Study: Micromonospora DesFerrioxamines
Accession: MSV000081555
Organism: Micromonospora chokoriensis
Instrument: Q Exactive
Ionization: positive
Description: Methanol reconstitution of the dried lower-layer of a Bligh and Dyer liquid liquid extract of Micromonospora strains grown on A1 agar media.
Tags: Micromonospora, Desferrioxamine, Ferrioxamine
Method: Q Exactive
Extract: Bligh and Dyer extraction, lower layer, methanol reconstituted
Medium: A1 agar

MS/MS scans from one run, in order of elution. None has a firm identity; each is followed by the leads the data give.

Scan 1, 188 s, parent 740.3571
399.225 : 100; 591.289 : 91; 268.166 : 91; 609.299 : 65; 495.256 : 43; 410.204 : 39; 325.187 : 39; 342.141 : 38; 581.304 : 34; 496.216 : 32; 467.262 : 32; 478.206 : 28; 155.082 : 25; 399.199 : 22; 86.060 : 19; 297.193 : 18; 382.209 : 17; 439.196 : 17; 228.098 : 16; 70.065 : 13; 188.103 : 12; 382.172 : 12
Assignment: By mass alone: 155.082 C7H11N2O2+, 86.060 C4H8NO+, 70.065 C4H8N+. No confident formula. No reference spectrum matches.

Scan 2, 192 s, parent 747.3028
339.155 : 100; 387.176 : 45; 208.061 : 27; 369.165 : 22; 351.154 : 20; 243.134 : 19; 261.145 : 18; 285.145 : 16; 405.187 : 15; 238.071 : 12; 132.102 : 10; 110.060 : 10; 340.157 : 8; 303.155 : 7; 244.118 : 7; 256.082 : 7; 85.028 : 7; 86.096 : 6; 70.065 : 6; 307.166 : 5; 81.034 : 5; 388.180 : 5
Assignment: Formula candidates: C29H51N2O20+, score 0.86. If C29H51N2O20+: fragment formulas: 387.176 C17H27N2O8+, 351.154 C17H23N2O6+, 339.155 C16H23N2O6+, 261.145 C11H21N2O5+, 243.134 C11H19N2O4+, 208.061 C10H10NO4+. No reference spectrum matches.

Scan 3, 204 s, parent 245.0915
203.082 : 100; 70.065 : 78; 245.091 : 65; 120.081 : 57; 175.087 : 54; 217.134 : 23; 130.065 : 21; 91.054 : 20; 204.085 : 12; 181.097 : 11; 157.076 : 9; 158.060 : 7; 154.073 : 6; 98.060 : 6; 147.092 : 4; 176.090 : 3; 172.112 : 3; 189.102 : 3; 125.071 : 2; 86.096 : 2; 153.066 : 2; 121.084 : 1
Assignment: Precursor loses C2H2O to 203.082. Assigned ions: 203.082 C11H11N2O2+, 175.087 C10H11N2O+, 130.065 C9H8N+, 120.081 C8H10N+, 91.054 C7H7+, 70.065 C4H8N+. Tentative composition C13H13N2O3+. Estimated probability 0.73.

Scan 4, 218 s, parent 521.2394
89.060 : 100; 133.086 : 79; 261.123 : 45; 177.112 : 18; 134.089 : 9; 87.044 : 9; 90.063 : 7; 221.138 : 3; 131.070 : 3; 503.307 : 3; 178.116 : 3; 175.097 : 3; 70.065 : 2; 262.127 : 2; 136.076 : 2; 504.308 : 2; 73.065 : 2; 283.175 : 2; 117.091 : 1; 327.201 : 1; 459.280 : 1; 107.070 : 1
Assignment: By mass alone: 133.086 C6H13O3+, 89.060 C4H9O2+, 87.044 C4H7O2+. Possible markers: 133.086 (polyethylene glycol unit), 89.060 (polyethylene glycol unit). Formula candidates: C28H33N4O6+, score 0.11. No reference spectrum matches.

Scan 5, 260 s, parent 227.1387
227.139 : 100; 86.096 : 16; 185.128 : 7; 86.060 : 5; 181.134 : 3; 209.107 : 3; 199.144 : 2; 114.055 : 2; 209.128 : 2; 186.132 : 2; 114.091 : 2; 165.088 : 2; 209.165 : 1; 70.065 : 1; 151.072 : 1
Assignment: Precursor loses H2O to 209.128, CO to 199.144, C2H2O to 185.128, CH2O2 to 181.134. Tentatively cyclo(L-Leu-L-4-Hyp), CC(C)CC1NC(=O)C2CC(O)CN2C1=O or a related isomer (C11H18N2O3, [M+H]+). Estimated probability 0.51.

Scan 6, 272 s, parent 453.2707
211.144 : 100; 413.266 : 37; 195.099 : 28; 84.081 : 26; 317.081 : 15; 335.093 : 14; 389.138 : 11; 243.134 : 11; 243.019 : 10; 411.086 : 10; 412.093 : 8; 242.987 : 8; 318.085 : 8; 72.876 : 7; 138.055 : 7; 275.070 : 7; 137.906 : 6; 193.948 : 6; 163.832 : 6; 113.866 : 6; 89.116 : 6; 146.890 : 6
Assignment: Main product ions: 243.134 C11H19N2O4+, 211.144 C11H19N2O2+, 84.081 C5H10N+. Tentative composition C22H37N4O6+. Estimated probability 0.65.

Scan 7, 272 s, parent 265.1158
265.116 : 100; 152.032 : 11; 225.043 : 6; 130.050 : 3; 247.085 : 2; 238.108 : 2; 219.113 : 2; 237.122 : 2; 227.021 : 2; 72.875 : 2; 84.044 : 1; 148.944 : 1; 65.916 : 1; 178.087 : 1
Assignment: Precursor loses CO to 237.122. Main product ions: 152.032 C5H7NNaO3+, 130.050 C5H8NO3+, 84.044 C4H6NO+. Tentative composition C11H18N2NaO4+.

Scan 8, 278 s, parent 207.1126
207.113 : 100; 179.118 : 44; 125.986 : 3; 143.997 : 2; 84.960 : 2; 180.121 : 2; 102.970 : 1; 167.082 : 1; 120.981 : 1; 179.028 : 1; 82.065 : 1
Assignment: Precursor loses CO to 179.118. Tentative composition C11H15N2O2+. This ion alone may not settle the call. Estimated probability 0.86.

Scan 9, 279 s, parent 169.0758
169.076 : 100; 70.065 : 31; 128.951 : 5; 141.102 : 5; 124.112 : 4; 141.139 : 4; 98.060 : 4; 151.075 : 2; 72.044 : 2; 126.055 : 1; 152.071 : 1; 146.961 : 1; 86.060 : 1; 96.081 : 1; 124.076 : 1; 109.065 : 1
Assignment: The ion is C11H9N2+.

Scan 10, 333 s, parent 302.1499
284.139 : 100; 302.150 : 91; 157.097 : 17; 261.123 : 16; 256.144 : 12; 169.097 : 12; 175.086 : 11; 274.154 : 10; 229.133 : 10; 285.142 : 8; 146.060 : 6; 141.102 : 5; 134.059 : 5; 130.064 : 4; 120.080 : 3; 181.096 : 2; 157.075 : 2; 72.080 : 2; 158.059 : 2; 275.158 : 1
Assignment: Precursor loses H2O to 284.139, CO to 274.154, CH2O2 to 256.144. Main product ions: 284.139 C16H18N3O2+, 261.123 C14H17N2O3+, 256.144 C15H18N3O+, 157.097 C7H13N2O2+. Tentatively CC(C)C1NC(=O)C2CC3(O)c4ccccc4NC3N2C1=O or a related isomer (C16H19N3O3, [M+H]+). Estimated probability 0.51.
Structure candidates for C16H19N3O3 [M+H]+, most likely first: CC(C)C1NC(=O)C2CC3(O)c4ccccc4NC3N2C1=O, p=34%; none of these, p=66%

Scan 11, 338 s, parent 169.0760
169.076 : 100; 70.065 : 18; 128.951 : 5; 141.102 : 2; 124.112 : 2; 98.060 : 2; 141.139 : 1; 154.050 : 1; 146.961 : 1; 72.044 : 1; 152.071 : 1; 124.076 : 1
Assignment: The ion is C11H9N2+.

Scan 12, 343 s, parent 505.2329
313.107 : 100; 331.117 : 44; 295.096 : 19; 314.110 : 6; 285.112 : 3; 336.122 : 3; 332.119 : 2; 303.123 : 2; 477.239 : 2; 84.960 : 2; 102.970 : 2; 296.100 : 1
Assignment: Formula candidates: C29H33N2O6+, score 0.49. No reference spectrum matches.

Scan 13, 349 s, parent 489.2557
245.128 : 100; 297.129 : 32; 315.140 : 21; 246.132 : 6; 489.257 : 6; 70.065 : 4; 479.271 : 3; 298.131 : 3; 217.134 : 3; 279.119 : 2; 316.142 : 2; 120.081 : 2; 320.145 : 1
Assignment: Formula candidates: C21H37N4O9+, score 0.28. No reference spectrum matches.

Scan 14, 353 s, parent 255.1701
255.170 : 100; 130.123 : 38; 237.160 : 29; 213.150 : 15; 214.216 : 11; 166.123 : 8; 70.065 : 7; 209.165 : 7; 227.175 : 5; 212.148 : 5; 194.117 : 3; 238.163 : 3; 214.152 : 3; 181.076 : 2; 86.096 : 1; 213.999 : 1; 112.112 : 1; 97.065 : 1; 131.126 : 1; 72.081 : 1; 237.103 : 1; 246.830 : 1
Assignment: Precursor loses H2O to 237.160, CO to 227.175, CH2O2 to 209.165. Main product ions: 237.160 C13H21N2O2+, 130.123 C7H16NO+. Likely formula C13H22N2O3 ([M+H]+, ion C13H23N2O3+). Estimated probability 0.74.

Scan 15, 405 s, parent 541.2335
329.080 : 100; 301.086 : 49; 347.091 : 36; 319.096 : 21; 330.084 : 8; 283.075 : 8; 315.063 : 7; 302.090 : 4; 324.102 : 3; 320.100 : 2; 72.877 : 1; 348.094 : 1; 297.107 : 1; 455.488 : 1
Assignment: Formula candidates: C32H33N2O6+, score 0.43. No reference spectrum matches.

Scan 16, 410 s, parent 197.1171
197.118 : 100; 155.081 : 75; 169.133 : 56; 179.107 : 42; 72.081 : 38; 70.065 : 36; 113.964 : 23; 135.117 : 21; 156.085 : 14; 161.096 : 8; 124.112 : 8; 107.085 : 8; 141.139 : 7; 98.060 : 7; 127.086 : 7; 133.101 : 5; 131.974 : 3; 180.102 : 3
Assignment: Precursor loses H2O to 179.107, 2 H2O to 161.096. By mass alone: 155.081 C7H11N2O2+, 135.117 C10H15+, 133.101 C10H13+, 127.086 C6H11N2O+, 124.112 C8H14N+, 107.085 C8H11+, 72.081 C4H10N+. No confident formula. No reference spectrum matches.

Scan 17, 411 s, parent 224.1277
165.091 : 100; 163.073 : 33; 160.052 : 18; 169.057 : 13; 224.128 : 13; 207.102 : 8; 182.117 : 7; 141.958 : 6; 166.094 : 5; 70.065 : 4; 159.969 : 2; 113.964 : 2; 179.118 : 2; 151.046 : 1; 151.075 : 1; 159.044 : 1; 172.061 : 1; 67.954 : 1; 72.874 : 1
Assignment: Tentative composition C12H18NO3+. This spectrum alone may not be enough to confirm it. Estimated probability 0.69.

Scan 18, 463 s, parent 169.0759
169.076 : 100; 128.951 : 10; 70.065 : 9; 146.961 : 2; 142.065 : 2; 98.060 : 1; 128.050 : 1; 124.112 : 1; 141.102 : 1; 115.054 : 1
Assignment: Precursor loses HCN to 142.065. Assigned ions: 142.065 C10H8N+, 128.050 C9H6N+. The ion is C11H9N2+.

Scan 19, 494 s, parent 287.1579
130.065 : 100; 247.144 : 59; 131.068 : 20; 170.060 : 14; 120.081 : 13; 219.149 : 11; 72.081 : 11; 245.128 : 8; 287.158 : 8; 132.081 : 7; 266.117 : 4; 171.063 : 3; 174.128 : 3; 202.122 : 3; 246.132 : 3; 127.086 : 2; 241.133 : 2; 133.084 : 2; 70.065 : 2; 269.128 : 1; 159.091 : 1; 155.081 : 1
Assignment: By mass alone: 132.081 C9H10N+, 130.065 C9H8N+, 120.081 C8H10N+, 72.081 C4H10N+. Possible markers: 130.065 (indole methylene). No confident formula. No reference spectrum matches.

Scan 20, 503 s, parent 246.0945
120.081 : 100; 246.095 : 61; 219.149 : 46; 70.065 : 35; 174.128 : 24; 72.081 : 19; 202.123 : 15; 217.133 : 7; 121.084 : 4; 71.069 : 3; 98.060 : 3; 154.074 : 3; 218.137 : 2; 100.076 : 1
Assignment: By mass alone: 174.128 C12H16N+, 120.081 C8H10N+, 72.081 C4H10N+, 70.065 C4H8N+. Possible markers: 120.081 (phenylalanine immonium), 70.065 (proline immonium). No confident formula. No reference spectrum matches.

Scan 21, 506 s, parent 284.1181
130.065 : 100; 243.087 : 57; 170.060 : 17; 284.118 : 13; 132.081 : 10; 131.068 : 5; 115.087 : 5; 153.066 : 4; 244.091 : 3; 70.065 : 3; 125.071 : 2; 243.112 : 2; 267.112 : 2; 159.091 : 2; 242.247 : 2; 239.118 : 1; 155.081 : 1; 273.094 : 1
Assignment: By mass alone: 132.081 C9H10N+, 130.065 C9H8N+. Possible markers: 130.065 (indole methylene). No confident formula. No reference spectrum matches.

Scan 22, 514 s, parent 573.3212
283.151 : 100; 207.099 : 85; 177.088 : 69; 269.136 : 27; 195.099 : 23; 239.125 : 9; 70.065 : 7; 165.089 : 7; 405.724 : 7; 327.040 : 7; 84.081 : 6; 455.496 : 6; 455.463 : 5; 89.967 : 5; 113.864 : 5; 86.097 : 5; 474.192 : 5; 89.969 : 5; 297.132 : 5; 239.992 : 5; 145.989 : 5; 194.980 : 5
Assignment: By mass alone: 86.097 C5H12N+, 84.081 C5H10N+, 70.065 C4H8N+. No confident formula. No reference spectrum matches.
